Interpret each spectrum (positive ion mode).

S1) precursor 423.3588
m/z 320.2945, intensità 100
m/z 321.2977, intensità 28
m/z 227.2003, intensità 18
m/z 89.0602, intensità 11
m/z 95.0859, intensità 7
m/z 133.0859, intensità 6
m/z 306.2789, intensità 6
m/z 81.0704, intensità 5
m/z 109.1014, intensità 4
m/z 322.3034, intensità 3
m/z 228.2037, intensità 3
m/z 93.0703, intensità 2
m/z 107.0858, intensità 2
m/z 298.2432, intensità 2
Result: Tentative composition C25H47N2O3+. A better scan would help confirm this. (p = 0.72). tR 312 s.
Peak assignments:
m/z 81.0704 C6H9+
m/z 95.0859 C7H11+
m/z 109.1014 C8H13+
m/z 227.2003 C14H27O2+
m/z 306.2789 C20H36NO+
m/z 320.2945 C21H38NO+

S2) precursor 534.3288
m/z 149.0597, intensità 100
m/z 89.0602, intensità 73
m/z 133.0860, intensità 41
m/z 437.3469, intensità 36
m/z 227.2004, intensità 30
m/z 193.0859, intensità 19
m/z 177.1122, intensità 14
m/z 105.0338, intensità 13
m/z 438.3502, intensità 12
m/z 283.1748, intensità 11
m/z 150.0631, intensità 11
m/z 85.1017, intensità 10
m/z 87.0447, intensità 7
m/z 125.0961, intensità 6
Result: Small ions: 133.0860 C6H13O3+, 125.0961 C8H13O+, 89.0602 C4H9O2+, 87.0447 C4H7O2+, 85.1017 C6H13+. No formula scored well. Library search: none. tR 311 s.

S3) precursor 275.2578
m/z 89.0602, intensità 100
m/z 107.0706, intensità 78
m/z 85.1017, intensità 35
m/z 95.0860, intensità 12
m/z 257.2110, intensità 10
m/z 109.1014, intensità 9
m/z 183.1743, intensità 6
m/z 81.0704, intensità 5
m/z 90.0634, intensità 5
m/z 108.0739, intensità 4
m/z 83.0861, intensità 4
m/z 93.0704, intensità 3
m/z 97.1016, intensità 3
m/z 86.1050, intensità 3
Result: Likely 2-(2-dodecoxyethoxy)ethanol, CCCCCCCCCCCCOCCOCCO or a close isomer (C16H34O3, [M+H]+). Likely class: Organooxygen compounds. (p = 0.73). tR 312 s.
Peak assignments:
m/z 81.0704 C6H9+
m/z 85.1017 C6H13+
m/z 95.0860 C7H11+
m/z 107.0706 C4H11O3+
m/z 109.1014 C8H13+
Candidates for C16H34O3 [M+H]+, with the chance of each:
2-(2-dodecoxyethoxy)ethanol, CCCCCCCCCCCCOCCOCCO, p=0.73
other, p=0.27

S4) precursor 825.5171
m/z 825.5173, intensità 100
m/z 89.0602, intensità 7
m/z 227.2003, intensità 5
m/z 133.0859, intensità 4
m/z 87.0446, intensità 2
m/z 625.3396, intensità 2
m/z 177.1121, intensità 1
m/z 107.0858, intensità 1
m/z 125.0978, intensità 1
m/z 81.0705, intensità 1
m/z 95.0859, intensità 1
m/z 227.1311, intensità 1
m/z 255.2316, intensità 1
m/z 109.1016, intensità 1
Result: Small ions: 133.0859 C6H13O3+, 109.1016 C8H13+, 107.0858 C8H11+, 95.0859 C7H11+, 89.0602 C4H9O2+, 87.0446 C4H7O2+, 81.0705 C6H9+. No formula scored well. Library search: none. tR 313 s.

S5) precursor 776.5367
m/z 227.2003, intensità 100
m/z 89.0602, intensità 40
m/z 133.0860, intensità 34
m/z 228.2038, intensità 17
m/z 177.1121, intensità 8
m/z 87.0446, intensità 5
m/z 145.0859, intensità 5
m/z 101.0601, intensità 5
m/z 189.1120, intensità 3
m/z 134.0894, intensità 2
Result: Tentative composition C37H78NO15+. (p = 0.66). tR 314 s.
Peak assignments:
m/z 87.0446 C4H7O2+
m/z 89.0602 C4H9O2+
m/z 101.0601 C5H9O2+
m/z 133.0860 C6H13O3+
m/z 145.0859 C7H13O3+
m/z 177.1121 C8H17O4+
m/z 227.2003 C14H27O2+
Candidates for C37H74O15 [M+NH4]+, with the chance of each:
CCCCCCCCCCCC(=O)OCCOCCOCCOCCOCC(O)COCCOCCOCCOCCOCCOCCOCCO (in silico), p=0.05
CCCCCCCCCCCC(=O)OCCOCCOCCOCCOCCOCCOCCOCC(O)COCCOCCOCCOCCO (in silico), p=0.03
CCCCCCCCCCCC(=O)OCCOCCOCCOCCOCCOCCOCCOCCOCCOCCOCCOCC(O)CO (in silico), p=0.03
other, p=0.89

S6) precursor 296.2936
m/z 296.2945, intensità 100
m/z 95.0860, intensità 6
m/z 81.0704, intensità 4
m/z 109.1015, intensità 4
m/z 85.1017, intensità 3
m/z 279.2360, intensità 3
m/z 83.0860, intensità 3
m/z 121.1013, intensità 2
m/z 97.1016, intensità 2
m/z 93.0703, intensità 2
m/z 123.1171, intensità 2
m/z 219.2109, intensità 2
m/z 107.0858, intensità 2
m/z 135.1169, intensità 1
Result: Tentative composition C19H38NO+. A better scan would help confirm this. (p = 0.70). tR 312 s.
Peak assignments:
m/z 81.0704 C6H9+
m/z 83.0860 C6H11+
m/z 85.1017 C6H13+
m/z 93.0703 C7H9+
m/z 95.0860 C7H11+
m/z 97.1016 C7H13+
m/z 107.0858 C8H11+
m/z 109.1015 C8H13+
m/z 121.1013 C9H13+
m/z 123.1171 C9H15+
m/z 135.1169 C10H15+
m/z 219.2109 C16H27+ (C3H11NO lost)
m/z 296.2945 C19H38NO+ precursor

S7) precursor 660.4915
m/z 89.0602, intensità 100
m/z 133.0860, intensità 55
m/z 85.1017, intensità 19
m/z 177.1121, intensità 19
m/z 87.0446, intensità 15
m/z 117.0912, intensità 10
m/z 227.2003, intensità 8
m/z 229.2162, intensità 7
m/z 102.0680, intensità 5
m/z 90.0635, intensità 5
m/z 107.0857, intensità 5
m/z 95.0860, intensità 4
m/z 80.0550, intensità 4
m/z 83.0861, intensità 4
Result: Tentatively CCCCCCCCCCOCCOCCOCCOCCOCCOCCOCCOCCOCCOCCOCCO or a related isomer (C32H66O12, [M+NH4]+). Likely class: Organooxygen compounds. (p = 0.57). tR 313 s.
Peak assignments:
m/z 83.0861 C6H11+
m/z 85.1017 C6H13+
m/z 87.0446 C4H7O2+
m/z 89.0602 C4H9O2+
m/z 95.0860 C7H11+
m/z 107.0857 C8H11+
m/z 117.0912 C6H13O2+
m/z 133.0860 C6H13O3+
m/z 177.1121 C8H17O4+
m/z 227.2003 C14H27O2+
m/z 229.2162 C14H29O2+
Candidates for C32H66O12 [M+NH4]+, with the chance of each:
CCCCCCCCCCOCCOCCOCCOCCOCCOCCOCCOCCOCCOCCOCCO, p=0.57
other, p=0.43

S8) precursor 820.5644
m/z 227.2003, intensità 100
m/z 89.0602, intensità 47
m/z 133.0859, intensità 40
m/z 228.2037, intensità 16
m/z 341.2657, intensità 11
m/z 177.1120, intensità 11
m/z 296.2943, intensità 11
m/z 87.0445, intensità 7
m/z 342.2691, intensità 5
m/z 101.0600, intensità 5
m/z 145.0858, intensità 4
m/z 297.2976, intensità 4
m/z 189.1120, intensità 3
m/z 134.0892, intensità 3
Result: Small ions: 133.0859 C6H13O3+, 89.0602 C4H9O2+, 87.0445 C4H7O2+. No formula scored well. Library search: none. tR 313 s.

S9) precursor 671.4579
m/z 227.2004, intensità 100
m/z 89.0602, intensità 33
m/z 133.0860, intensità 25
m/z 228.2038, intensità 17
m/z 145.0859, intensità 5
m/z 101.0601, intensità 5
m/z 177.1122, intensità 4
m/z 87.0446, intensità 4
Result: Tentative composition C33H67O13+. (p = 0.50). tR 315 s.
Peak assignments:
m/z 89.0602 C4H9O2+
m/z 101.0601 C5H9O2+
m/z 133.0860 C6H13O3+
m/z 145.0859 C7H13O3+
m/z 177.1122 C8H17O4+
m/z 227.2004 C14H27O2+

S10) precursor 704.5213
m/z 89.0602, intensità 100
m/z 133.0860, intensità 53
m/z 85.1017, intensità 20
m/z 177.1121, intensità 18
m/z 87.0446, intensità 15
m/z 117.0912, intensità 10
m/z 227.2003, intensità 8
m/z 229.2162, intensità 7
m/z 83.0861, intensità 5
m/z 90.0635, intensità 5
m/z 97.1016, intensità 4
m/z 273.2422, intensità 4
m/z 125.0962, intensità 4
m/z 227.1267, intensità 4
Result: Tentative formulas, best first: C38H75NO8P+, score 0.82. If right, neutral C38H74NO8P, [M+H]+. Under C38H75NO8P+: fragments: 273.2422 C16H33O3+, 229.2162 C14H29O2+, 227.2003 C14H27O2+, 125.0962 C8H13O+, 117.0912 C6H13O2+, 97.1016 C7H13+, 87.0446 C4H7O2+, 85.1017 C6H13+, 83.0861 C6H11+. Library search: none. tR 312 s.

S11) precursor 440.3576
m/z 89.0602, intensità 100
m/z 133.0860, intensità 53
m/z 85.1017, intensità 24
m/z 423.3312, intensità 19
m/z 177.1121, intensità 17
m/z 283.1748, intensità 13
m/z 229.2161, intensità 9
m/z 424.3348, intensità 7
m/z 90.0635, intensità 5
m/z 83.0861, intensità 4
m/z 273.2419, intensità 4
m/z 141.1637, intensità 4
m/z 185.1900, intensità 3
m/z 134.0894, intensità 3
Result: Tentatively CCCCCCCCCCOCCOCCOCCOCCOCCOCCO or a related isomer (C22H46O7, [M+NH4]+). Likely class: Organooxygen compounds. (p = 0.51). tR 316 s.
Peak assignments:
m/z 83.0861 C6H11+
m/z 85.1017 C6H13+
m/z 89.0602 C4H9O2+
m/z 133.0860 C6H13O3+
m/z 177.1121 C8H17O4+
m/z 229.2161 C14H29O2+
m/z 283.1748 C12H27O7+
m/z 423.3312 C22H47O7+ (NH3 lost)
Candidates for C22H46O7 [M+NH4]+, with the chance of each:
CCCCCCCCCCOCCOCCOCCOCCOCCOCCO, p=0.40
CC(C)CCCCCCCOCCOCCOCCOCCOCCOCCO, p=0.06
other, p=0.54

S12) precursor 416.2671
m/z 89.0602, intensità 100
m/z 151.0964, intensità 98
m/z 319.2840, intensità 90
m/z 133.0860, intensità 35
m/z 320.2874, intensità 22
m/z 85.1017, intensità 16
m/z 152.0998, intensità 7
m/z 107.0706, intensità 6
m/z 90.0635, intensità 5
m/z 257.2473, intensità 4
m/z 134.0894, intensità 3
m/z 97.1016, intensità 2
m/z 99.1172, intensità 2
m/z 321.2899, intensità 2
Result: Likely 2-[2-(2-dodecoxyethoxy)ethoxy]ethyl hydrogen sulfate, CCCCCCCCCCCCOCCOCCOCCOS(=O)(=O)O or a close isomer (C18H38O7S, [M+NH4]+). Likely class: Organic sulfuric acids and derivatives. (p = 0.70). tR 314 s.
Peak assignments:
m/z 85.1017 C6H13+
m/z 89.0602 C4H9O2+
m/z 107.0706 C4H11O3+
m/z 133.0860 C6H13O3+
m/z 151.0964 C6H15O4+
m/z 319.2840 C18H39O4+ (H3NO3S lost)
Candidates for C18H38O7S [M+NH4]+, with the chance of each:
2-[2-(2-dodecoxyethoxy)ethoxy]ethyl hydrogen sulfate, CCCCCCCCCCCCOCCOCCOCCOS(=O)(=O)O, p=0.70
other, p=0.30

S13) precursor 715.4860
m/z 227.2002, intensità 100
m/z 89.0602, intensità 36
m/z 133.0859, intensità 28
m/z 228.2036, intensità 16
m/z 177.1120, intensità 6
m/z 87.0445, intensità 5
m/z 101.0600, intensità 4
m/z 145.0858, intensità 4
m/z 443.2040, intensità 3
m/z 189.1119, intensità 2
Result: Small ions: 133.0859 C6H13O3+, 89.0602 C4H9O2+, 87.0445 C4H7O2+. No formula scored well. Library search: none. tR 312 s.

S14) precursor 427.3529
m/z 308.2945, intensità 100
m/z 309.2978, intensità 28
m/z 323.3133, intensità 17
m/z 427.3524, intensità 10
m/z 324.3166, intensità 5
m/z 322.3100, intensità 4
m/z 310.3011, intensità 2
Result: Tentatively CCCCCCCCC=CCCCCCCCC(=O)NCCN(CCO)CC(=O)O or a related isomer (C24H46N2O4, [M+H]+). Likely class: Carboxylic acids and derivatives. (p = 0.68). tR 314 s.
Peak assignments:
m/z 308.2945 C20H38NO+
m/z 322.3100 C21H40NO+
m/z 427.3524 C24H47N2O4+ precursor
Candidates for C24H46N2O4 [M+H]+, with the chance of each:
CCCCCCCCC=CCCCCCCCC(=O)NCCN(CCO)CC(=O)O, p=0.68
CCCCCCCCC=CCCCCCCCC(=O)NCC[N+]([O-])(CC)CC(=O)O (in silico), p=0.03
other, p=0.29

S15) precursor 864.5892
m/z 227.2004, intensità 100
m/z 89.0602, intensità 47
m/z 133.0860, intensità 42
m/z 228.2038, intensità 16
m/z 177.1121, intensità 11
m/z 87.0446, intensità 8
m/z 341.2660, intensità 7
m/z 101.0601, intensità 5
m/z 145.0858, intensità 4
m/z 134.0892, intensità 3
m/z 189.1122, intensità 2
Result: Small ions: 133.0860 C6H13O3+, 101.0601 C5H9O2+, 89.0602 C4H9O2+, 87.0446 C4H7O2+. No formula scored well. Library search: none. tR 314 s.

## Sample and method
Listed for the study as a whole: Homo sapiens, environmental samples
MS platform: Orbitrap (Q-Exactive)
Preparation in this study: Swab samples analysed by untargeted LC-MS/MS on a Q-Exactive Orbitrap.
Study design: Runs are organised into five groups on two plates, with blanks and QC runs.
This injection: material: swab
